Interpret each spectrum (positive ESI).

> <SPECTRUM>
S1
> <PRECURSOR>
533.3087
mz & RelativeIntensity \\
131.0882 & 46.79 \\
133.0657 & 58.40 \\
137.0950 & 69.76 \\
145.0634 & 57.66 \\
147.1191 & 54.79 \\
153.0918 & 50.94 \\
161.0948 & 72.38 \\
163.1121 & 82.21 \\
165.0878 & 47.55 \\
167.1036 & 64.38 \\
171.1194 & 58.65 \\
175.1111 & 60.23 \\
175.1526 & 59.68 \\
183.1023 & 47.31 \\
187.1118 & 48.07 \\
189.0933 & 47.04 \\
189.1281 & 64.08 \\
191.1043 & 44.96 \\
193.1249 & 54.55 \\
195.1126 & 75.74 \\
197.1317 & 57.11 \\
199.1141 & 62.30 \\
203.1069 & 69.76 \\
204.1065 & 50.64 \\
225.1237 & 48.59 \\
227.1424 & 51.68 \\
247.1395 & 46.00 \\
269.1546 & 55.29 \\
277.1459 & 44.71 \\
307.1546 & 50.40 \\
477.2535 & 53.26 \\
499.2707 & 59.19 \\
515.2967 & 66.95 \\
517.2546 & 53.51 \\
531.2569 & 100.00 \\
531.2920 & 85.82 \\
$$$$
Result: Best ion formula, uncertain: C28H46NaO8+. A better scan would help confirm this. RT 247 s.
Peak formulas, by exact mass: 137.0950 C9H13O+; 153.0918 C9H13O2+; 163.1121 C11H15O+; 165.0878 C8H14NaO2+; 167.1036 C8H16NaO2+; 175.1111 C12H15O+; 183.1023 C10H15O3+; 187.1118 C13H15O+; 189.1281 C13H17O+; 191.1043 C10H16NaO2+; 197.1317 C15H17+; 203.1069 C13H15O2+; 225.1237 C14H18NaO+; 227.1424 C16H19O+; 269.1546 C18H21O2+; 307.1546 C17H23O5+; 515.2967 C28H44NaO7+ (H2O lost)

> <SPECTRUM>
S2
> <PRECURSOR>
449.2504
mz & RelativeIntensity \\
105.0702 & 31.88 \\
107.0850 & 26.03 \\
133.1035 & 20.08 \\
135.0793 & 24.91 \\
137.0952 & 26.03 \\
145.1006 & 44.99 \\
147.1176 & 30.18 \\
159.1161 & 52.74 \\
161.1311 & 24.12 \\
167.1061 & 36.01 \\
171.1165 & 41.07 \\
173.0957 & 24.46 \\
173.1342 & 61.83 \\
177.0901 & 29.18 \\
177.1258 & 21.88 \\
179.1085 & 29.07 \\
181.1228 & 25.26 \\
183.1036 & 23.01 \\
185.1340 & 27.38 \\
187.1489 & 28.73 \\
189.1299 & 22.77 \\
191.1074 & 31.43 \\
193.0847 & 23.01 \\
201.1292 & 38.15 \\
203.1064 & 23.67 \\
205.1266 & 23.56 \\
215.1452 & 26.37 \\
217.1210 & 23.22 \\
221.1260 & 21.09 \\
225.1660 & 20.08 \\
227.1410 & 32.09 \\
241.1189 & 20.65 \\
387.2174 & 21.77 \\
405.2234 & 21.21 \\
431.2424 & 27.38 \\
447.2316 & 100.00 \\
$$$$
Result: Fragments with one fitting formula: 171.1165 C13H15+, 159.1161 C12H15+, 145.1006 C11H13+, 107.0850 C8H11+, 105.0702 C8H9+. RT 250 s.

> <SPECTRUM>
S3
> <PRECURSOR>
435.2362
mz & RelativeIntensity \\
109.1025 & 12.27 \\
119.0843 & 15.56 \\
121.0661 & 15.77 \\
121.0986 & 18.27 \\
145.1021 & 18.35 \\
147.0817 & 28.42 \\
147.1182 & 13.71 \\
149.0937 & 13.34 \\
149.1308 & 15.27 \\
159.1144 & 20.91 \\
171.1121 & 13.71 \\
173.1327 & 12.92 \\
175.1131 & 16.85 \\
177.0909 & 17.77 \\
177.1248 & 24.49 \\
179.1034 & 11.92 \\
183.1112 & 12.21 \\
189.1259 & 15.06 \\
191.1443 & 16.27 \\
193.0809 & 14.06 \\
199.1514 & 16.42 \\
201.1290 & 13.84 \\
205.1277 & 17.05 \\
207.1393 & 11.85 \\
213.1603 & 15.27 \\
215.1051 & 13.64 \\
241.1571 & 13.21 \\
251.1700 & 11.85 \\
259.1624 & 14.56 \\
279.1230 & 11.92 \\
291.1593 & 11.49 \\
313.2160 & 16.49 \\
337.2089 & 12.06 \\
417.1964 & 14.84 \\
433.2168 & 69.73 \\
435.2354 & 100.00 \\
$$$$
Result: Best ion formula, uncertain: C24H35O7+. A better scan would help confirm this. RT 250 s.

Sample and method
Organism: Atta texana
Mass spectrometer: maXis
Sample metadata: setting: fungus garden layer D; extract: dichloromethane-methanol (2:1); method: C18 reversed phase LC, maXis Q-TOF, ESI positive; material: fungus garden
Study: 3D Atta texana fungus garden deconstruction - raw data
